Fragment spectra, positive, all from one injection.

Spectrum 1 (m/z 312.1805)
strong (>30%): 70.0654 [C4H8N+] 86.0965 [C5H12N+] 87.0442 [C4H7O2+] 152.1069 [C9H14NO+] 167.0704 [C9H11O3+] 312.1810 [precursor]
medium (5-30%): 69.0703 [C5H9+] 72.0811 [C4H10N+] 73.0288 [C3H5O2+] 84.0810 [C5H10N+] 110.0714 116.0707 [C5H10NO2+] 120.0812 [C8H10N+] 126.0553 [C6H8NO2+] 129.1027 138.0919 [C8H12NO+] 143.1184 149.0963 [C10H13O+] 164.1076 [C10H14NO+] 167.1070 [C10H15O2+] 168.0659 [C8H10NO3+] 168.0740 177.0919 [C11H13O2+] 178.0860 [C10H12NO2+] 180.1022 [C10H14NO2+] 204.1749 [C14H22N+] 210.1131 [C11H16NO3+] 217.1179 236.0918 248.1764 250.1079 [C13H16NO4+ (C3H10O lost)] 253.1074 [C13H17O5+ (C3H9N lost)] 253.1186 255.1587 [C14H23O4+ (C2H3NO lost)] 260.0924 278.1024
-> Tentative composition C16H26NO5+. Confidence 0.80. Elutes at 138 s.

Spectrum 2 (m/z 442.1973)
strong (>30%): 70.0654 [C4H8N+] 72.0810 [C4H10N+] 84.0808 [C5H10N+] 86.0964 [C5H12N+] 129.1022 [C6H13N2O+] 315.1339 [C17H19N2O4+]
medium (5-30%): 62.9903 79.0804 91.8913 102.0547 [C4H8NO2+] 110.0713 [C5H8N3+] 116.0708 [C5H10NO2+] 119.0734 120.0808 [C8H10N+] 128.0709 [C6H10NO2+] 130.0866 [C6H12NO2+] 135.9312 136.0758 [C8H10NO+] 156.1280 157.8380 171.1495 [C9H19N2O+] 182.0821 [C9H12NO3+] 199.1440 [C10H19N2O2+] 208.7785 217.1548 [C10H21N2O3+] 228.1344 [C10H18N3O3+] 229.1544 [C11H21N2O3+] 231.8969 264.1894 265.8363 269.1292 [C16H17N2O2+] 292.7824 316.1370 363.1833
-> Ion C23H28N3O6+, likely [M+H]+ of C23H27N3O6; structure open. Class: Carboxylic acids and derivatives. This scan alone may not settle the call. Confidence 0.92. Elutes at 141 s.
Chance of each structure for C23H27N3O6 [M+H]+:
  CC(C)C1NC(=O)C(N)Cc2ccc(O)c(c2)Oc2ccc(cc2)CC(C(=O)O)NC1=O (in silico) (0.15)
  none of these (0.85)

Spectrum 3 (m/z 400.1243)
strong (>30%): 70.0654 [C4H8N+] 72.0810 [C4H10N+] 84.0808 [C5H10N+] 86.0964 [C5H12N+] 199.1807 281.0471 302.1108
medium (5-30%): 91.8912 102.0550 [C4H8NO2+] 109.0762 110.0714 114.0664 116.0708 [C5H10NO2+] 128.0709 [C6H10NO2+] 129.1023 130.0864 [C6H12NO2+] 132.1023 [C6H14NO2+] 134.0604 [C8H8NO+] 136.0759 [C8H10NO+] 143.1177 150.0550 [C8H8NO2+] 155.0425 175.1082 178.0501 [C9H8NO3+] 181.0983 182.0447 [C8H8NO4+] 187.1080 196.0616 [C9H10NO4+] 215.1387 227.1753 229.1544 238.0711 [C11H12NO5+] 263.0368 286.0829 299.0572 361.0040
-> The ion is C17H22NO10+. This scan alone may not settle the call. Confidence 0.92. Elutes at 140 s.
Chance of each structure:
  CC(=O)NC1C(O)C=C(C(=O)O)OC1C(OC(C)=O)C(COC(C)=O)OC(C)=O as [M+H-H2O]+ (0.27)
  CC(=O)OCC(OC(C)=O)C(OC(C)=O)C1OC(C(=O)O)=CC2OC(C)=NC21 as [M+H]+ (0.18)
  CC(=O)NC1C(C(=O)CC(=O)O)OC(COC(C)=O)C(OC(C)=O)C1OC(C)=O as [M+H-H2O]+ (0.03)
  none of these (0.52)

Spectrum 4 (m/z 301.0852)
strong (>30%): 86.0965 [C5H12N+] 184.0429 [C8H10NO2S+] 301.0850 [precursor]
medium (5-30%): 70.0654 [C4H8N+] 84.0808 [C5H10N+] 89.0597 [C4H9O2+] 91.8914 100.0505 115.0213 [C5H7OS+] 126.0552 [C6H8NO2+] 130.0864 [C6H12NO2+] 133.0860 [C6H13O3+] 144.0809 [C10H10N+] 157.1335 158.1172 166.0864 [C9H12NO2+] 185.0466 185.1287 [C9H17N2O2+] 199.1079 [C9H15N2O3+]
weak (<5%): 65.0137 75.9810 90.0550 [C3H8NO2+] 107.9007 116.0706 [C5H10NO2+] 166.0319 166.1353 171.1121 [C8H15N2O2+] 175.1108 189.1322 192.9209 199.0611 [C9H11O5+]
-> Ion C12H17N2O5S+, likely [M+H]+ of C12H16N2O5S; structure open. Class: Carboxylic acids and derivatives. Confidence 0.72. Elutes at 119 s.

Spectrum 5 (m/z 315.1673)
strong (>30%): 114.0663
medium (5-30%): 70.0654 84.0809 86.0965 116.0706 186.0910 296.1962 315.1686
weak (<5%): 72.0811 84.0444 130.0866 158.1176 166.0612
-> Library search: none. No formula scored well. Fragments with one fitting formula: 116.0706 C5H10NO2+, 114.0663 C4H8N3O+, 86.0965 C5H12N+, 84.0809 C5H10N+, 70.0654 C4H8N+. Elutes at 146 s.

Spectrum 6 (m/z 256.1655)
strong (>30%): 238.1548 [C12H20N3O2+ (H2O lost)] 240.1956 256.1653 [precursor]
medium (5-30%): 70.0654 [C4H8N+] 89.0598 98.0600 [C5H8NO+] 105.0699 [C8H9+] 110.0601 [C6H8NO+] 131.0492 [C9H7O+] 180.1021 [C10H14NO2+ (C2H8N2O lost)] 210.1599 [C11H20N3O+ (CH2O2 lost)] 222.1851 239.1488 239.1594
weak (<5%): 84.9596 95.0854 [C7H11+] 103.0542 [C8H7+] 114.0915 124.0759 133.0862 168.1384 [C10H18NO+ (C2H4N2O2 lost)] 181.1052 186.1492 194.1181 [C11H16NO2+ (CH6N2O lost)] 210.1130 211.1444 212.1282 220.0967 238.1076
-> Tentative composition C12H22N3O3+. Another ion of the same compound would help confirm this. Confidence 0.64. Elutes at 151 s.

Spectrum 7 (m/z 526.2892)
strong (>30%): 70.0654 [C4H8N+] 72.0810 [C4H10N+] 217.1181 [C9H17N2O4+] 314.1708 [C14H24N3O5+]
medium (5-30%): 84.0809 [C5H10N+] 86.0964 [C5H12N+] 116.0706 [C5H10NO2+] 126.0551 [C6H8NO2+] 129.1025 [C6H13N2O+] 213.1237 [C10H17N2O3+] 218.1214 315.1738
weak (<5%): 71.0688 101.1145 110.0715 114.0661 118.0653 120.0808 [C8H10N+] 130.0863 156.0769 229.1550 [C11H21N2O3+] 239.1501 331.8727 468.3201
-> Tentative composition C24H40N5O8+. Confidence 0.66. Elutes at 139 s.

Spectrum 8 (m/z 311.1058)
strong (>30%): 265.1002 [C13H17N2O2S+ (CH2O2 lost)] 311.1059 [precursor]
medium (5-30%): 70.0654 [C4H8N+] 84.0809 [C5H10N+] 128.8360 142.0325 [C6H8NOS+] 194.0274 [C9H8NO2S+] 248.9008
weak (<5%): 55.0183 [C3H3O+] 66.8911 87.0042 118.1440
-> Tentative composition C14H19N2O4S+. Another ion of the same compound would help confirm this. Confidence 0.51. Elutes at 105 s.

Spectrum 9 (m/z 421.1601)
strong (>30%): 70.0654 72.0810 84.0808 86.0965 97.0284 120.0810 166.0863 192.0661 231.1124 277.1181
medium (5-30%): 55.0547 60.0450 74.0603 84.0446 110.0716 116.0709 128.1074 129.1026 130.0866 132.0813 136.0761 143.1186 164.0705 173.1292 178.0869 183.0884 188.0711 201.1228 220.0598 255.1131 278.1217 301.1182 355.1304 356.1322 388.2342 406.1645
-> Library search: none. Ranked ion formulas (unconfirmed): C20H25N2O8+ (96% of fragment height). The first would be C20H24N2O8 as [M+H]+. If C20H25N2O8+: peaks explained: 355.1304 C19H19N2O5+, 301.1182 C16H17N2O4+, 277.1181 C14H17N2O4+, 255.1131 C15H15N2O2+, 231.1124 C13H15N2O2+, 220.0598 C11H10NO4+, 201.1228 C9H17N2O3+, 192.0661 C10H10NO3+, 188.0711 C11H10NO2+, 178.0869 C10H12NO2+, 173.1292 C8H17N2O2+, 166.0863 C9H12NO2+, 164.0705 C9H10NO2+, 143.1186 C7H15N2O+, 136.0761 C8H10NO+, 132.0813 C9H10N+, 130.0866 C6H12NO2+, 129.1026 C6H13N2O+, 128.1074 C7H14NO+, 120.0810 C8H10N+, 116.0709 C5H10NO2+, 97.0284 C5H5O2+, 86.0965 C5H12N+, 84.0808 C5H10N+, 84.0446 C4H6NO+, 74.0603 C3H8NO+, 72.0810 C4H10N+, 70.0654 C4H8N+, 60.0450 C2H6NO+, 55.0547 C4H7+. Elutes at 136 s.

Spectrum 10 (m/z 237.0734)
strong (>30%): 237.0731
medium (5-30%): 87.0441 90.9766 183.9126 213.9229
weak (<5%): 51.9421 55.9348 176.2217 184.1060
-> The ion is C10H14NaO5+. Another ion of the same compound would help confirm this. Elutes at 103 s.

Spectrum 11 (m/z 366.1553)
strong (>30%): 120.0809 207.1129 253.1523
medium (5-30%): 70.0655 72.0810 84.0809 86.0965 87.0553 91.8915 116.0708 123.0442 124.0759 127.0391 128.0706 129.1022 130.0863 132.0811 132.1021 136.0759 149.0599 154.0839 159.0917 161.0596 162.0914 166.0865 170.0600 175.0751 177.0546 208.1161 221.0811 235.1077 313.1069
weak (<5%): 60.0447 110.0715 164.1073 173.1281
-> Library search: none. No formula scored well. Fragments with one fitting formula: 166.0865 C9H12NO2+, 159.0917 C10H11N2+, 136.0759 C8H10NO+, 132.1021 C6H14NO2+, 132.0811 C9H10N+, 130.0863 C6H12NO2+, 129.1022 C6H13N2O+, 128.0706 C6H10NO2+, 127.0391 C6H7O3+, 124.0759 C7H10NO+, 123.0442 C7H7O2+, 120.0809 C8H10N+, 116.0708 C5H10NO2+, 87.0553 C3H7N2O+, 86.0965 C5H12N+, 84.0809 C5H10N+, 72.0810 C4H10N+, 70.0655 C4H8N+. Commonly read as 159.0917 (tryptophan immonium), 120.0809 (phenylalanine immonium), 86.0965 (leucine or isoleucine immonium), though other structures fit. Elutes at 161 s.

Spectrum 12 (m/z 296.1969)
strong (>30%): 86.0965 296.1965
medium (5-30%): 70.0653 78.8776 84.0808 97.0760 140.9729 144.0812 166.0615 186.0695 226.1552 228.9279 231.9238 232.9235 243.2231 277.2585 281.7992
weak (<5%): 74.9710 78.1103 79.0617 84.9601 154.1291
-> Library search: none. Ranked ion formulas (unconfirmed): C15H26N3O3+ (44% of fragment height). Fragments with one fitting formula: 144.0812 C10H10N+, 97.0760 C5H9N2+, 86.0965 C5H12N+, 84.0808 C5H10N+, 70.0653 C4H8N+. Commonly read as 86.0965 (leucine or isoleucine immonium), 84.0808 (lysine or pipecolate immonium), 70.0653 (proline immonium), though other structures fit. Elutes at 88 s.

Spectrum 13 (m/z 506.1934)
strong (>30%): 70.0654 [C4H8N+] 84.0809 [C5H10N+] 86.0965 [C5H12N+] 136.0758 [C8H10NO+] 221.0808 [C12H13O4+] 315.1339 [C17H19N2O4+]
medium (5-30%): 72.0810 [C4H10N+] 84.0444 [C4H6NO+] 87.0553 [C3H7N2O+] 88.0394 [C3H6NO2+] 91.8911 102.0550 [C4H8NO2+] 104.0529 110.0712 [C5H8N3+] 116.0707 [C5H10NO2+] 119.0731 [C8H9N+•] 120.0809 [C8H10N+] 127.0866 [C6H11N2O+] 129.0660 [C5H9N2O2+] 129.1023 [C6H13N2O+] 130.0864 [C6H12NO2+] 177.0542 [C10H9O3+] 201.1240 [C9H17N2O3+] 203.1023 [C8H15N2O4+] 211.1084 [C10H15N2O3+] 222.0840 244.0930 [C9H14N3O5+] 254.1179 [C16H16NO2+] 261.0903 [C18H13O2+] 263.1386 [C14H19N2O3+] 269.1285 [C16H17N2O2+] 277.1284 299.8396 304.8114 447.1637 503.8766
-> Ion C27H28N3O7+, likely [M+H]+ of C27H27N3O7; structure open. This scan alone may not settle the call. Confidence 0.81. Elutes at 147 s.

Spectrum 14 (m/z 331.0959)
strong (>30%): 184.0429 [C8H10NO2S+] 331.0958 [precursor]
medium (5-30%): 70.0654 [C4H8N+] 84.0444 [C4H6NO+] 84.0808 [C5H10N+] 124.0757 [C7H10NO+] 126.0551 [C6H8NO2+] 156.0476 [C7H10NOS+] 157.0761 [C10H9N2+] 185.0463 229.1542 296.1029 313.0849 [C13H17N2O5S+ (H2O lost)]
weak (<5%): 63.9135 74.0603 85.0152 86.0963 [C5H12N+] 89.0749 116.0707 [C5H10NO2+] 120.0654 158.0963 [C11H12N+] 171.1128 210.0689 224.2455 224.2566 260.0603 268.1072 279.0978 285.0901 [C12H17N2O4S+ (CH2O2 lost)] 292.1266 308.8994 318.3196
-> Tentative composition C13H19N2O6S+. Confidence 0.62. Elutes at 95 s.

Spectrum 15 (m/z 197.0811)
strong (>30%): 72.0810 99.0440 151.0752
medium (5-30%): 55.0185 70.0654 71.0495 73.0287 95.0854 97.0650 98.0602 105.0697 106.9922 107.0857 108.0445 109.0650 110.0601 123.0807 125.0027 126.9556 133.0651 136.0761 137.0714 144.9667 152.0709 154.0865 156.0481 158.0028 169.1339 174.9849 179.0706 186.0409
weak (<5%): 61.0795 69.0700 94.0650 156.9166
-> The ion at 99.0440 would be the monomer if this is a proton-bound dimer. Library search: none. No formula scored well. Losses from the precursor: H2O to 179.0706, CH2O2 to 151.0752, C2H2O3 to 123.0807. Fragments with one fitting formula: 152.0709 C8H10NO2+, 137.0714 C7H9N2O+, 136.0761 C8H10NO+, 123.0807 C8H11O+, 109.0650 C7H9O+, 107.0857 C8H11+, 105.0697 C8H9+, 99.0440 C5H7O2+, 97.0650 C6H9O+, 95.0854 C7H11+, 73.0287 C3H5O2+, 71.0495 C4H7O+, 55.0185 C3H3O+. Elutes at 104 s.

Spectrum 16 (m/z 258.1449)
strong (>30%): 70.0654 [C4H8N+] 86.0965 [C5H12N+] 113.0710 [C5H9N2O+] 114.0663 [C4H8N3O+] 141.0660 [C6H9N2O2+] 195.1133 [C10H15N2O2+ (CH5NO2 lost)] 202.0170 215.1392 [C10H19N2O3+ (HNCO lost)]
medium (5-30%): 72.0812 [C4H10N+] 75.9795 84.0808 [C5H10N+] 84.9597 91.8905 107.0489 [C7H7O+] 110.0713 [C5H8N3+] 114.0914 [C6H12NO+] 129.1023 [C6H13N2O+] 130.0862 [C6H12NO2+] 134.0895 140.0313 141.1620 146.1176 [C7H16NO2+] 149.1201 156.0111 156.0480 182.0815 [C9H12NO3+ (C2H8N2O lost)] 184.0429 214.0523 216.9506 218.0487 235.0488 258.1446 [precursor]
weak (<5%): 54.0010 62.9335
-> Tentative composition C11H20N3O4+. Confidence 0.57. Elutes at 128 s.

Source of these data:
Source: Homo sapiens
Acquired on: Q Exactive
Preparation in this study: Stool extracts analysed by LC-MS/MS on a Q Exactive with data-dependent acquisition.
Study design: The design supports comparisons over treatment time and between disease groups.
Sample: clinical group: Crohn's disease; material: feces; time: week 4
Title: Untargeted Metabolomics Samples UCSD
Tags: untargeted metabolomics, LCMS
